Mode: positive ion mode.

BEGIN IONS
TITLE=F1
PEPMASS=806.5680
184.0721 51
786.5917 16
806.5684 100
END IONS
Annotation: C46H81NO8P+; most likely C46H80NO8P as [M+H]+. No structure assigned. Class: Glycerophospholipids. A better scan would help confirm this. Retention time: 0.6 min.
Peak assignments: 184.0721 C5H15NO4P+; 806.5684 C46H81NO8P+ precursor

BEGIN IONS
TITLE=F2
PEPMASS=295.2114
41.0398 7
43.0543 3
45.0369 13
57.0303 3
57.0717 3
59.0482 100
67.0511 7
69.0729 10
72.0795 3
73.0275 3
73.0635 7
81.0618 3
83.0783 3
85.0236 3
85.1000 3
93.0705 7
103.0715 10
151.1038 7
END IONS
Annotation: C14H31O6+; most likely C14H30O6 as [M+H]+. No structure assigned. Retention time: 0.6 min.
Peak assignments: 41.0398 C3H5+; 59.0482 C3H7O+; 73.0635 C4H9O+; 93.0705 C7H9+

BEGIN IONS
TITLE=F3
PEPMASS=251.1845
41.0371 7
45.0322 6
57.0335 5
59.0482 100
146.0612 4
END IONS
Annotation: Tentative composition C12H27O5+. A better scan would help confirm this. Retention time: 0.6 min.
Peak assignments: 41.0371 C3H5+; 45.0322 C2H5O+; 57.0335 C3H5O+; 59.0482 C3H7O+
Ranked candidates for C12H26O5 [M+H]+: Tetrapropylene glycol, CC(O)COC(C)COC(C)COC(C)CO: 25%; CC(O)COC(C)COCC(C)OCC(C)O: 3%; none of these: 72%

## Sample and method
Source: Homo sapiens
Instrument: ABI Sciex 6600 TripleTOF
Strain: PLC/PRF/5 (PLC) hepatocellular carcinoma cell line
Genotype: wild type
Material: Cultured cells
Sample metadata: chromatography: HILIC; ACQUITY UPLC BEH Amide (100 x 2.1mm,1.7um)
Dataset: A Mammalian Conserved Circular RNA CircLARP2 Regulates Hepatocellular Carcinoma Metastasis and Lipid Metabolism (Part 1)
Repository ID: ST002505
